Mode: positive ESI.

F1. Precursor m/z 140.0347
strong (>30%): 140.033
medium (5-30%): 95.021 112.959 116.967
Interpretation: Ion formula probably C6H6NO3+. A better scan would help confirm this. Observed at 34 s.

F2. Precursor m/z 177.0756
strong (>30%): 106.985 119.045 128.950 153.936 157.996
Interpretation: Ion formula probably C7H13O5+. Observed at 105 s.

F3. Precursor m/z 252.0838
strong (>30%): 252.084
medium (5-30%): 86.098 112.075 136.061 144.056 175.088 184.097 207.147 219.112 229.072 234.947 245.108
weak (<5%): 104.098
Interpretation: Ion formula C10H15NNaO5+; adduct and structure open. Another ion of the same compound would help confirm this. Observed at 123 s.

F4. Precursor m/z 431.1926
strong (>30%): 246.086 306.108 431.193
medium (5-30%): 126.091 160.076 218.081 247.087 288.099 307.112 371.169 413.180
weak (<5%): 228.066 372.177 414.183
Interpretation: Main product ions: 371.169 C19H23N4O4+, 306.108 C14H16N3O5+, 246.086 C12H12N3O3+. Likely formula C21H26N4O6 ([M+H]+, ion C21H27N4O6+). Observed at 217 s.

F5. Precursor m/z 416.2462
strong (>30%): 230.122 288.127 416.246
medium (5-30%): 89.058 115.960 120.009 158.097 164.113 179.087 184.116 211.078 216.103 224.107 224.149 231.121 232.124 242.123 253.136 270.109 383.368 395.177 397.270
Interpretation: By mass alone: 158.097 C11H12N+. Observed at 275 s.

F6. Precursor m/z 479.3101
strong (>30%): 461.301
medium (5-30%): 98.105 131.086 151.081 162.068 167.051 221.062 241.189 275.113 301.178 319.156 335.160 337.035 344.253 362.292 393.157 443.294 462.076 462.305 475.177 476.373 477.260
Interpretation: Peaks explained: 461.301 C26H41N2O5+, 335.160 C17H23N2O5+, 301.178 C19H25O3+. Ion formula probably C26H43N2O6+. Observed at 299 s.
Ranked candidates for C26H42N2O6 [M+H]+: lysyl levuloglandin E2 adduct, CCCCCC(O)C=CC1=C(CC=CCCCC(=O)O)C(C)N(CCCCC(N)C(=O)O)C1=O: 15%; other: 85%

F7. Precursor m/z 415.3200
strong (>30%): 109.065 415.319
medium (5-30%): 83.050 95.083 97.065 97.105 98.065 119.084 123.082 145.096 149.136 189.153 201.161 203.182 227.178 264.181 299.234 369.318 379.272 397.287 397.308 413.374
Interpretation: Assigned ions: 397.308 C27H41O2+, 227.178 C17H23+, 119.084 C9H11+, 109.065 C7H9O+, 97.065 C6H9O+. Likely formula C27H42O3 ([M+H]+, ion C27H43O3+). Observed at 421 s.

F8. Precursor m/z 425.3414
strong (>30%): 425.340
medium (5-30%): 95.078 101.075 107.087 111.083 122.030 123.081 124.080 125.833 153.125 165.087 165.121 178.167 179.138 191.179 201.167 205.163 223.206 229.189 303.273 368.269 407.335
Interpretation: Fragment formulas: 223.206 C15H27O+, 191.179 C14H23+. Ion formula probably C29H45O2+. Observed at 437 s.

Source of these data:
Sample origin: Homo sapiens
MS platform: maXis impact HD
Method: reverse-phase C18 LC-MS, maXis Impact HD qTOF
Extract: 90% ethanol-water
Material: stool (fecal swab)
Data set: American Gut Phase 1 - Metabolomics
